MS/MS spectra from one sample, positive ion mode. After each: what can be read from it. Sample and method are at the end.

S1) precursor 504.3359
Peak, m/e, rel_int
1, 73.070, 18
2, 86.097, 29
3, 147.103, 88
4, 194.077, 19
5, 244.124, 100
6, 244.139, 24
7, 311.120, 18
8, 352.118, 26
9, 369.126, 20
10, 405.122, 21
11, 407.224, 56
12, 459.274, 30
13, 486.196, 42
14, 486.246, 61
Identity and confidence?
Low-mass fragments fit 86.097 C5H12N+. No formula scored well. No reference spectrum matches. It comes off at 8.8 min.

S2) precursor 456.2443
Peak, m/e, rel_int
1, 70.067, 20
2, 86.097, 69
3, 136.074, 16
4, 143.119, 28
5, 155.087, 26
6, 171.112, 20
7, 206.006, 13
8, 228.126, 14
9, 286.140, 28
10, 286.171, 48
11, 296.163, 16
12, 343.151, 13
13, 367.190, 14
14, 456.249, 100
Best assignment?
Best ion formula, uncertain: C20H34N5O7+. The call may need more than this one scan. It comes off at 8.8 min.

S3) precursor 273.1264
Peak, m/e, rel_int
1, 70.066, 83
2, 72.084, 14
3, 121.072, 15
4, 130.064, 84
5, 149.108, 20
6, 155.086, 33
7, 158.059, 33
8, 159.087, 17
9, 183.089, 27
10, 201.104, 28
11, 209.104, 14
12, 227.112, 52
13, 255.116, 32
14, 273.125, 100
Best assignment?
Mass differences fit H2O to 255.116. Low-mass fragments fit 155.086 C12H11+, 70.066 C4H8N+. No formula scored well. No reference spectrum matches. It comes off at 8.8 min.

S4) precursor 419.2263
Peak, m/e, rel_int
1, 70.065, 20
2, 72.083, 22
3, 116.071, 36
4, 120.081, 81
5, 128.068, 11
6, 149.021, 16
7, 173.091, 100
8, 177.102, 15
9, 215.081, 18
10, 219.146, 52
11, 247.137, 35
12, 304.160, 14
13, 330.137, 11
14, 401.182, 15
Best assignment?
Low-mass fragments fit 120.081 C8H10N+, 116.071 C5H10NO2+, 70.065 C4H8N+. No formula scored well. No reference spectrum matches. It comes off at 8.7 min.

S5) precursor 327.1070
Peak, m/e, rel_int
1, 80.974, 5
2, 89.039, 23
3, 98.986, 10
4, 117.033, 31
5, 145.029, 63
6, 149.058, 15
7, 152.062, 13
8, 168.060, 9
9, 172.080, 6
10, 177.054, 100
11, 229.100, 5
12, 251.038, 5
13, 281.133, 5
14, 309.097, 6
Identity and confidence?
Likely formula C15H18O8 ([M+H]+, ion C15H19O8+). Class: Cinnamic acids and derivatives. It comes off at 8.8 min.
Structure candidates for C15H18O8 [M+H]+, most likely first: COc1cc(C=CC(=O)OC2C(O)COC(O)C2O)ccc1O 15%; 5-O-(trans-feruloyl)-arabinofuranose, COc1cc(C=CC(=O)OCC2OC(O)C(O)C2O)ccc1O 11%; COc1cc(C=CC(=O)OC(C(O)C=O)C(O)CO)ccc1O 9%; COc1cc(C=CC(=O)OCC(=O)C(O)C(O)CO)ccc1O 6%; COc1cc(C=CC(=O)OC2OCC(O)C(O)C2O)ccc1O 6%; something else 53%

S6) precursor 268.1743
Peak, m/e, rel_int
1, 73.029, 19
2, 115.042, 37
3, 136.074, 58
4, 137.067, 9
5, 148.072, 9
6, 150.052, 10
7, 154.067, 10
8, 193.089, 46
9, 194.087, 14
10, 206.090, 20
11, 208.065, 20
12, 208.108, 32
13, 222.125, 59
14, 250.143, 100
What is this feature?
The ion is C11H26NO6+. A better scan would help confirm this. It comes off at 8.8 min.

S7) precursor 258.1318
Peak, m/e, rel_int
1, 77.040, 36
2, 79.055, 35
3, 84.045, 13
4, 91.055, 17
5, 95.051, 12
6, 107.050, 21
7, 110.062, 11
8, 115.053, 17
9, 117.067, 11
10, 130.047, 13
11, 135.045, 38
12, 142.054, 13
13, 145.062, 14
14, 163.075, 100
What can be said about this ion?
Low-mass fragments fit 91.055 C7H7+, 79.055 C6H7+, 77.040 C6H5+. Tentative formulas, best first: C12H20NO5+ (score 0.40, explains 71%). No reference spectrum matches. It comes off at 8.8 min.

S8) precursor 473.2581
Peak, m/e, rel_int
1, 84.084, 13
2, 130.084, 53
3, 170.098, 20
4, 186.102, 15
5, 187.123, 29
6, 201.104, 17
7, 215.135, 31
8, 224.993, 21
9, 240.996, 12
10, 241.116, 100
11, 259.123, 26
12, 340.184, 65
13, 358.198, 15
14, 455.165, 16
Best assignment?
Low-mass fragments fit 170.098 C12H12N+. No formula scored well. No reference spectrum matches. It comes off at 8.7 min.

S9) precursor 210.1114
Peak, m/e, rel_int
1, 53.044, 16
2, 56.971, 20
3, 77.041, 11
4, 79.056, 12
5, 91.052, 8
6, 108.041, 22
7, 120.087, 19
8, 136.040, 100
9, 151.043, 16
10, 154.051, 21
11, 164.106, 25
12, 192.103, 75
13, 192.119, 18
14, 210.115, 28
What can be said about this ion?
Mass differences fit H2O to 192.103, CH2O2 to 164.106. Tentative formulas, best first: C11H16NO3+ (score 0.91, explains 42%). Top candidate: [M+H]+ of C11H15NO3. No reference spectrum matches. It comes off at 8.7 min.

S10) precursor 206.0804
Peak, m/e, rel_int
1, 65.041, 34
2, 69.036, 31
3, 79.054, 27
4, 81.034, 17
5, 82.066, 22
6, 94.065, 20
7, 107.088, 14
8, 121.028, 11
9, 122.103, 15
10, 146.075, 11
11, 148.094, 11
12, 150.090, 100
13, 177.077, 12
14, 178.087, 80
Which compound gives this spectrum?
Mass differences fit CO to 178.087. Best ion formula, uncertain: C11H12NO3+. The call may need more than this one scan. Some main peaks are unassigned, so the spectrum may be mixed. It comes off at 8.8 min.

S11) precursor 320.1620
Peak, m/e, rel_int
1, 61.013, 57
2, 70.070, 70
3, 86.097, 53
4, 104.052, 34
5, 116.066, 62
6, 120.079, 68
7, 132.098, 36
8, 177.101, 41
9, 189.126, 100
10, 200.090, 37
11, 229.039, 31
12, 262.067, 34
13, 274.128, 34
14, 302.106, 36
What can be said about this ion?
Low-mass fragments fit 86.097 C5H12N+. No formula scored well. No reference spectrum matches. It comes off at 8.8 min.

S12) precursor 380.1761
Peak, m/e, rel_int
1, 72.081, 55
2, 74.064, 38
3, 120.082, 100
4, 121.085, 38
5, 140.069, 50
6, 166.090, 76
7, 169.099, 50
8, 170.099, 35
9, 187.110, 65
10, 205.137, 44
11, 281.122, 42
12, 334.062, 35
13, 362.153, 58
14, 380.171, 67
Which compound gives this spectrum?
Low-mass fragments fit 120.082 C8H10N+, 72.081 C4H10N+. No formula scored well. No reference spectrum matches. It comes off at 8.7 min.

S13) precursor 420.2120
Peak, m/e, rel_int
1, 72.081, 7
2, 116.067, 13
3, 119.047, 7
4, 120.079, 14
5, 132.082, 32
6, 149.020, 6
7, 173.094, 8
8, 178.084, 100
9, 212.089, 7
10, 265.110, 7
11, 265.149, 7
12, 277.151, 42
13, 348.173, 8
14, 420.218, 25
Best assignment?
Low-mass fragments fit 132.082 C9H10N+, 72.081 C4H10N+. No formula scored well. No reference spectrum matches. It comes off at 8.8 min.

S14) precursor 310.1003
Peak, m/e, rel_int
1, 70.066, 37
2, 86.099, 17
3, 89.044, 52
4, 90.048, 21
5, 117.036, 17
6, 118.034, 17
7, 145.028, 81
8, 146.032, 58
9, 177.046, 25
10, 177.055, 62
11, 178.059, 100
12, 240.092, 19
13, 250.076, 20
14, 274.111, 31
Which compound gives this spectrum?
Mass differences fit C5H8O4 to 178.059. Low-mass fragments fit 70.066 C4H8N+. No formula scored well. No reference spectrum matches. It comes off at 8.8 min.

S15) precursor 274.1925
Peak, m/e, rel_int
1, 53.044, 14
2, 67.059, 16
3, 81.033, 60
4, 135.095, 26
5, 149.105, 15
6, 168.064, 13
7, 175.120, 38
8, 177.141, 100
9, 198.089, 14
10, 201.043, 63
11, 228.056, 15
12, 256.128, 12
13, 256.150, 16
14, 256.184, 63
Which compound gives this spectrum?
Mass differences fit H2O to 256.184. No formula scored well. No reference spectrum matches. It comes off at 8.8 min.

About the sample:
Source given for the study: vinegar
MS platform: Agilent 5977B,  TripleTOF5600
Material: commercial vinegar
Title: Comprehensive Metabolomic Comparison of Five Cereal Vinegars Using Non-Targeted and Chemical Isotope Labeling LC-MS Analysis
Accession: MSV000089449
